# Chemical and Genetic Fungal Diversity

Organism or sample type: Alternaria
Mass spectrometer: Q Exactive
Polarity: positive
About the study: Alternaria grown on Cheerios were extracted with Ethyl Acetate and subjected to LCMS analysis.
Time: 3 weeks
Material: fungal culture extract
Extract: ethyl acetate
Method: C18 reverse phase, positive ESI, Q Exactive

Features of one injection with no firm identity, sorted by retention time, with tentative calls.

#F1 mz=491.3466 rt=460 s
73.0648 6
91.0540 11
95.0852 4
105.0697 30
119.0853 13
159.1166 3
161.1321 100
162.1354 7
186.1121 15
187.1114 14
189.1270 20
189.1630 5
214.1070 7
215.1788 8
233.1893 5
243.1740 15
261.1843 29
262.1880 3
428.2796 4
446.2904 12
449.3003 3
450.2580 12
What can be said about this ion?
Ranked ion formulas (unconfirmed): C28H47N2O5+ (95% of fragment height). Assuming C28H47N2O5+: assigned ions: 446.2904 C26H40NO5+, 261.1843 C17H25O2+, 243.1740 C17H23O+, 233.1893 C16H25O+, 215.1788 C16H23+, 214.1070 C10H16NO4+, 189.1630 C14H21+, 189.1270 C13H17O+, 187.1114 C13H15O+, 186.1121 C9H16NO3+, 161.1321 C12H17+, 119.0853 C9H11+, 105.0697 C8H9+, 95.0852 C7H11+, 91.0540 C7H7+, 73.0648 C4H9O+. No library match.

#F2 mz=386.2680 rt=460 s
57.0700 7 C4H9+
69.0698 7 C5H9+
95.0853 15 C7H11+
107.0853 7 C8H11+
119.0853 9 C9H11+
135.1166 7 C10H15+
147.1168 7 C11H15+
170.1171 50 C9H16NO2+
173.1320 29 C13H17+
175.1478 12 C13H19+
182.1171 11 C10H16NO2+
189.1633 7 C14H21+
191.1791 19 C14H23+
196.0963 10 C10H14NO3+
196.1329 27 C11H18NO2+
199.1475 9 C15H19+
214.1068 100
215.1101 9
285.1842 13 C19H25O2+
368.2577 59 C24H34NO2+ (H2O lost)
369.2597 9
386.2676 92 precursor
What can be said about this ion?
Ion C24H36NO3+, likely [M+H]+ of C24H35NO3; structure open. Estimated probability 0.90.

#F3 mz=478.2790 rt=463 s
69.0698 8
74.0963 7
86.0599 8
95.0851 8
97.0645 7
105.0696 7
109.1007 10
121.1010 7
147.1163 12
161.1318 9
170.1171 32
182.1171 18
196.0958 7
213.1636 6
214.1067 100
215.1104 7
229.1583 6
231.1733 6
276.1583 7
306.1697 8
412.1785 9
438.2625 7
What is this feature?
Ranked ion formulas (unconfirmed): C26H40NO7+ (88% of fragment height). Assuming C26H40NO7+: fragment formulas: 306.1697 C17H24NO4+, 276.1583 C16H22NO3+, 231.1733 C16H23O+, 229.1583 C16H21O+, 214.1067 C10H16NO4+, 213.1636 C16H21+, 196.0958 C10H14NO3+, 182.1171 C10H16NO2+, 170.1171 C9H16NO2+, 161.1318 C12H17+, 147.1163 C11H15+, 121.1010 C9H13+, 109.1007 C8H13+, 105.0696 C8H9+, 97.0645 C6H9O+, 95.0851 C7H11+, 86.0599 C4H8NO+, 74.0963 C4H12N+, 69.0698 C5H9+. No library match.

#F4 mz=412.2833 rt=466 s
69.0698 5 C5H9+
95.0852 5 C7H11+
97.0645 5 C6H9O+
109.1009 5 C8H13+
119.0852 5 C9H11+
143.0851 9 C11H11+
170.1170 18 C9H16NO2+
182.1171 66 C10H16NO2+
196.0962 10 C10H14NO3+
196.1327 8 C11H18NO2+
201.1632 6 C15H21+
213.1632 13 C16H21+
214.1067 100
215.1102 7
217.1944 9 C16H25+
224.1640 6 C13H22NO2+
225.1632 10 C17H21+
231.1737 9 C16H23O+
384.2888 8 C25H38NO2+ (CO lost)
394.2727 25 C26H36NO2+ (H2O lost)
395.2760 5
412.2834 47 precursor
Which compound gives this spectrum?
The ion is C26H38NO3+. Class: Prenol lipids. Estimated probability 0.99.

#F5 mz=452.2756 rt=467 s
57.0700 1 C4H9+
69.0698 1 C5H9+
89.0594 2
95.0854 2 C7H11+
97.0646 1 C6H9O+
145.1219 2 C8H17O2+
155.0698 2 C8H11O3+
163.0238 3
163.1324 2 C8H19O3+
176.1066 2 C11H14NO+
236.0887 30 C10H15NNaO4+
237.0921 2
257.1869 2 C16H26NaO+
317.1947 1
325.1628 3
380.2191 7 C22H31NNaO3+ (C4H8O lost)
381.2238 3
411.2867 3
412.2918 1
434.2653 12 C26H37NNaO3+ (H2O lost)
435.2668 2
452.2757 100 precursor
What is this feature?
Likely Antibiotic PF 1052, CCC(C)C1C(=O)C(=C(O)C2C3C(C)CC(C)CC3C=CC2C2(C)OC2C)C(=O)N1C or a close isomer (C26H39NO4, [M+Na]+). Estimated probability 0.77.
Possible structures for C26H39NO4 [M+Na]+ (probability): 0.27 Antibiotic PF 1052, CCC(C)C1C(=O)C(=C(O)C2C3C(C)CC(C)CC3C=CC2C2(C)OC2C)C(=O)N1C; 0.04 C=C(C(C)O)C1C=CC2CC(C)CC(C)C2C1C(O)=C1C(=O)C(C(C)CC)N(C)C1=O; 0.69 other

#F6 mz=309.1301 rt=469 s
55.0545 2 C4H7+
57.0700 2 C4H9+
59.0492 2 C3H7O+
67.0542 3 C5H7+
69.0698 4 C5H9+
81.0697 5 C6H9+
83.0854 3 C6H11+
93.0694 3 C7H9+
95.0853 4 C7H11+
97.1009 2 C7H13+
98.0598 4
107.0854 2 C8H11+
109.1007 3 C8H13+
121.1006 3 C9H13+
145.1008 2 C11H13+
151.1115 3 C10H15O+
193.1225 2 C12H17O2+
207.0649 2 C11H11O4+
231.0648 2
276.2314 5
277.2136 3
309.1299 100 precursor
Best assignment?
Ion C14H22NaO6+, likely [M+Na]+ of C14H22O6; structure open. Estimated probability 0.72.

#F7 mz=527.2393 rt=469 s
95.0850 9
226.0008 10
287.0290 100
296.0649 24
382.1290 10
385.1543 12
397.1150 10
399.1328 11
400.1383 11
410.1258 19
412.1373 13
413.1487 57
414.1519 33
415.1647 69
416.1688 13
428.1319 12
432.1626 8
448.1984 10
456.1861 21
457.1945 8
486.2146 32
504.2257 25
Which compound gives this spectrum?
Small ions: 95.0850 C7H11+. No confident formula. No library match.

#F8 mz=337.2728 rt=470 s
55.0544 22 C4H7+
57.0336 19 C3H5O+
57.0701 10 C4H9+
67.0542 51 C5H7+
69.0697 41 C5H9+
79.0540 9 C6H7+
81.0697 65 C6H9+
83.0853 29 C6H11+
93.0696 18 C7H9+
95.0853 57 C7H11+
97.1009 17 C7H13+
107.0852 14 C8H11+
109.1009 28 C8H13+
121.1009 13 C9H13+
123.1163 16 C9H15+
133.1009 13 C10H13+
147.1163 9 C11H15+
182.0807 43
196.1115 54
231.9540 18
315.0630 10
337.2724 100 precursor
Annotation?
Likely the lipid MG 18:2 (C21H38O4, [M+H-H2O]+). Estimated probability 0.79.

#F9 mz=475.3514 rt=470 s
69.0698 9 C5H9+
135.0803 12 C9H11O+
145.1011 7 C11H13+
161.1320 11 C12H17+
163.1476 8 C12H19+
170.1172 28 C9H16NO2+
171.1169 6 C13H15+
182.1173 6 C10H16NO2+
191.1056 7 C12H15O2+
196.0963 8 C10H14NO3+
212.0919 6 C10H14NO4+
214.1068 73 C10H16NO4+
251.0463 6
340.2257 38
358.2365 87 C22H32NO3+
359.2387 12
363.1716 9
426.2622 10
430.2928 17 C26H40NO4+ (C2H7N lost)
434.1782 6
434.2650 100
435.2681 21
What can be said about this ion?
Best ion formula, uncertain: C28H47N2O4+. Another ion of the same compound would help confirm this. Estimated probability 0.85.

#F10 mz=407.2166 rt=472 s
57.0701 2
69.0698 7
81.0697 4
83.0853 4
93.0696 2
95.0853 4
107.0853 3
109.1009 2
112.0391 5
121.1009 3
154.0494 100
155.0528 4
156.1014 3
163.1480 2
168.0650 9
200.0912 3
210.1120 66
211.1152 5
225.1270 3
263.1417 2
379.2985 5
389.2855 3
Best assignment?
Ranked ion formulas (unconfirmed): C21H31N2O6+ (85% of fragment height). Assuming C21H31N2O6+: peaks explained: 210.1120 C11H16NO3+, 168.0650 C8H10NO3+, 154.0494 C7H8NO3+, 112.0391 C5H6NO2+, 81.0697 C6H9+, 69.0698 C5H9+. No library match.

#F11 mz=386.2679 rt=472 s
69.0698 6 C5H9+
95.0853 14 C7H11+
107.0853 6 C8H11+
109.1010 11 C8H13+
119.0852 7 C9H11+
121.1008 6 C9H13+
127.1114 16 C8H15O+
147.1164 5 C11H15+
170.1171 51 C9H16NO2+
173.1320 31 C13H17+
175.1476 13 C13H19+
182.1172 7 C10H16NO2+
189.1633 6 C14H21+
191.1791 16 C14H23+
196.0964 9 C10H14NO3+
196.1328 26 C11H18NO2+
199.1478 8 C15H19+
214.1068 100
215.1104 7
368.2574 55 C24H34NO2+ (H2O lost)
369.2606 8
386.2679 82 precursor
Best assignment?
Ion C24H36NO3+, likely [M+H]+ of C24H35NO3; structure open. Estimated probability 0.91.

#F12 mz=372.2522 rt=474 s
95.0853 9 C7H11+
121.1009 6 C9H13+
156.1016 16 C8H14NO2+
159.1164 15 C12H15+
161.1320 9 C12H17+
170.1171 16 C9H16NO2+
172.0601 6
173.1320 12 C13H17+
175.1476 8 C13H19+
177.1634 13 C13H21+
182.1171 12 C10H16NO2+
185.1320 5 C14H17+
191.1789 5 C14H23+
196.0963 10 C10H14NO3+
196.1328 17 C11H18NO2+
200.0912 26
214.1068 74
215.1100 5
344.2574 7 C22H34NO2+ (CO lost)
354.2416 54 C23H32NO2+ (H2O lost)
355.2451 8
372.2519 100 precursor
What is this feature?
Ion C23H34NO3+, likely [M+H]+ of C23H33NO3; structure open. A better scan would help confirm this. Estimated probability 0.80.

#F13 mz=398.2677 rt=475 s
95.0852 8 C7H11+
143.0851 15 C11H11+
156.1015 17 C8H14NO2+
168.1014 71 C9H14NO2+
170.1170 11 C9H16NO2+
182.0812 9 C9H12NO3+
182.1170 52 C10H16NO2+
196.0961 8 C10H14NO3+
199.1476 14 C15H19+
200.0912 100
203.1789 9 C15H23+
210.1484 7 C12H20NO2+
211.1476 8 C16H19+
213.1632 16 C16H21+
214.1067 86
217.1940 9 C16H25+
225.1632 11 C17H21+
231.1736 9 C16H23O+
370.2728 15 C24H36NO2+ (CO lost)
380.2572 40 C25H34NO2+ (H2O lost)
381.2603 7
398.2676 95 precursor
What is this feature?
Best ion formula, uncertain: C25H36NO3+. Estimated probability 0.59.
Possible structures (probability): 0.14 CC1CC(C)C2C(C=CC(C3(C)OC3C)C2C(=O)C2=C(O)C(C(C)C)N(C)C2=O)C1 as [M+H-H2O]+; 0.04 CC=C(C)C1C(C)=CC2C=CCC(C)C2C1C(O)=C1C(=O)C(C(C)C)N(C)C1=O as [M+H]+ (in silico); 0.82 other

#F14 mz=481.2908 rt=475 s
355.2231 36 C21H32NaO3+
356.2266 4
396.2493 2
481.2908 100 precursor
What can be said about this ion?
Ion C28H42NaO5+, likely [M+Na]+ of C28H42O5; structure open. Class: Prenol lipids. Estimated probability 0.84.
Possible structures for C28H42O5 [M+Na]+ (probability): 0.30 Chaxine B, CC(C)C(C)C=CC(C)C1CCC2C(=CC(=O)OC3(C)CCC(O)CC3=O)C(=O)CCC21C; 0.05 CC(C)C(C)C=CC(C)C1CCC2C(=CC(=O)OC3CCC(C)(O)C(=O)C3)C(=O)CCC21C; 0.65 other

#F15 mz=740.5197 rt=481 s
55.0544 3
67.0542 14 C5H7+
69.0698 6 C5H9+
79.0540 3
81.0697 18 C6H9+
83.0853 5 C6H11+
93.0696 5 C7H9+
95.0853 16 C7H11+
97.1009 3
107.0852 4
109.1009 7 C8H13+
121.1008 4
123.1165 4 C9H15+
133.1009 3
135.1165 3
263.2363 3
306.2781 100 C20H36NO+
307.2816 12
337.2725 22 C21H37O3+
338.2759 3
599.5013 25 C39H67O4+
600.5049 7
Which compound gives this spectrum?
Ion C41H75NO8P+, likely [M+H]+ of C41H74NO8P; structure open. Class: Glycerophospholipids. Estimated probability 0.99.
Possible structures for C41H74NO8P [M+H]+ (probability): 0.30 LNAPE 18:2/N-18:2, CCCCCC=CCC=CCCCCCCCC(=O)NCCOP(=O)(O)OCC(O)COC(=O)CCCCCCCC=CCC=CCCCCC; 0.70 other

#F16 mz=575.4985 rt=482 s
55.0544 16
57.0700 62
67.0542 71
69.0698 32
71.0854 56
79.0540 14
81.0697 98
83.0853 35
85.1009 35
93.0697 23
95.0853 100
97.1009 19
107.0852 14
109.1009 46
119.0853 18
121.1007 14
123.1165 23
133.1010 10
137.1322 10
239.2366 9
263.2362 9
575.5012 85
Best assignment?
Small ions: 137.1322 C10H17+, 133.1010 C10H13+, 123.1165 C9H15+, 121.1007 C9H13+, 119.0853 C9H11+, 109.1009 C8H13+, 107.0852 C8H11+, 97.1009 C7H13+, 95.0853 C7H11+, 93.0697 C7H9+, 85.1009 C6H13+, 83.0853 C6H11+, 81.0697 C6H9+, 79.0540 C6H7+, 71.0854 C5H11+, 69.0698 C5H9+, 67.0542 C5H7+, 57.0700 C4H9+, 55.0544 C4H7+. Ranked ion formulas (unconfirmed): C32H67N2O6+ (100% of fragment height). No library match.

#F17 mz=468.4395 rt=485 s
57.0701 4 C4H9+
62.0601 20 C2H8NO+
67.0541 2
81.0697 3 C6H9+
83.0852 2
84.0806 4 C5H10N+
85.0646 8 C5H9O+
102.0911 21 C5H12NO+
123.1164 5 C9H15+
128.1065 1
184.1694 2
311.2934 48 C20H39O2+
312.2969 5
328.3198 10 C20H42NO2+
368.3510 68 C23H46NO2+
369.3541 9
412.3775 2
468.4395 100 precursor
Which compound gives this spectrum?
Likely CCCCCCCCCCCCCCCCCC(=O)OCCN1C(C)(C)CC(O)CC1(C)C or a close isomer (C29H57NO3, [M+H]+). Estimated probability 0.71.
Possible structures for C29H57NO3 [M+H]+ (probability): 0.71 CCCCCCCCCCCCCCCCCC(=O)OCCN1C(C)(C)CC(O)CC1(C)C; 0.29 other

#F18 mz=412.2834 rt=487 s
57.0700 5 C4H9+
69.0698 19 C5H9+
83.0853 6 C6H11+
95.0853 6 C7H11+
109.1009 6 C8H13+
119.0853 5 C9H11+
143.0852 9 C11H11+
170.1171 15 C9H16NO2+
182.1171 64 C10H16NO2+
196.0962 11 C10H14NO3+
196.1330 6 C11H18NO2+
201.1633 5 C15H21+
213.1633 14 C16H21+
214.1068 100
215.1103 7
217.1943 7 C16H25+
224.1641 6 C13H22NO2+
225.1632 10 C17H21+
231.1739 8 C16H23O+
384.2891 7 C25H38NO2+ (CO lost)
394.2729 23 C26H36NO2+ (H2O lost)
412.2830 51 precursor
What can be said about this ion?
The ion is C26H38NO3+. Class: Prenol lipids. Estimated probability 0.99.

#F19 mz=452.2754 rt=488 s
57.0700 2 C4H9+
69.0699 1
71.0853 2 C5H11+
89.0594 7
133.0856 4
163.0236 4 C6H6NNaO3+•
177.0387 1
219.0854 1
236.0887 36 C10H15NNaO4+
237.0921 3
239.1483 2
257.1867 2 C16H26NaO+
309.1817 2 C19H26NaO2+
325.1641 4 C18H24NNaO3+•
380.2184 12 C22H31NNaO3+ (C4H8O lost)
381.2250 6
382.2323 2
410.2667 4
411.2718 2
434.2648 2 C26H37NNaO3+ (H2O lost)
435.3666 2
452.2743 100 precursor
Annotation?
[M+Na]+ of C26H39NO4; a weak lead is Antibiotic PF 1052, CCC(C)C1C(=O)C(=C(O)C2C3C(C)CC(C)CC3C=CC2C2(C)OC2C)C(=O)N1C or something close to it. A better scan would help confirm this. Estimated probability 0.58.
Possible structures for C26H39NO4 [M+Na]+ (probability): 0.58 Antibiotic PF 1052, CCC(C)C1C(=O)C(=C(O)C2C3C(C)CC(C)CC3C=CC2C2(C)OC2C)C(=O)N1C; 0.06 C=C(C(C)O)C1C=CC2CC(C)CC(C)C2C1C(O)=C1C(=O)C(C(C)CC)N(C)C1=O; 0.05 CC1=CC2CC(C)CC(C)C2C(C(=O)C2=C(O)C(C(C)C)N(C)C2=O)C1C1(C)OC1C; 0.31 other

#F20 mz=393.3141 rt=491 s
57.0700 15 C4H9+
69.0698 64 C5H9+
81.0697 12 C6H9+
83.0853 24 C6H11+
95.0853 13 C7H11+
107.0853 9 C8H11+
109.1009 11 C8H13+
133.1008 8 C10H13+
143.0852 8 C11H11+
145.1008 11 C11H13+
147.1164 10 C11H15+
157.1007 9 C12H13+
182.1172 29
213.1632 13 C16H21+
225.1631 10 C17H21+
251.1788 8 C19H23+
267.1750 9
309.2204 8 C22H29O+ (C6H12 lost)
323.2357 8 C23H31O+ (C5H10 lost)
365.3194 8 C27H41+ (CO lost)
375.3034 20 C28H39+ (H2O lost)
393.3133 100 precursor
Which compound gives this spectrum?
The ion is C28H41O+. A better scan would help confirm this. Estimated probability 0.95.

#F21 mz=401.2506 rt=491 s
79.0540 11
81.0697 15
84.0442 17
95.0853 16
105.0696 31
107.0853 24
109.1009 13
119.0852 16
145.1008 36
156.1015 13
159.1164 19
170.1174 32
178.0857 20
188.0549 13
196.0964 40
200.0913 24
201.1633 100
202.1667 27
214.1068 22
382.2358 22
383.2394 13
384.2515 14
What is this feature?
Ion C24H34NO4+, likely [M+H]+ of C24H33NO4; structure open. What was isolated is the M+1 isotope of that ion. Estimated probability 0.76.

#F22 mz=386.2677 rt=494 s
95.0853 7 C7H11+
119.0852 6 C9H11+
121.1008 3
135.1166 3
147.1164 4
170.1171 53 C9H16NO2+
171.1205 4
173.1320 31 C13H17+
175.1476 11 C13H19+
182.1171 8 C10H16NO2+
189.1633 7 C14H21+
191.1789 19 C14H23+
196.0961 9 C10H14NO3+
196.1327 27 C11H18NO2+
199.1476 9 C15H19+
214.1068 100
215.1102 7
217.1579 4
358.2728 6 C23H36NO2+ (CO lost)
368.2571 56 C24H34NO2+ (H2O lost)
369.2605 9
386.2674 90 precursor
Which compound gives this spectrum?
Ion C24H36NO3+, likely [M+H]+ of C24H35NO3; structure open. Estimated probability 0.92.
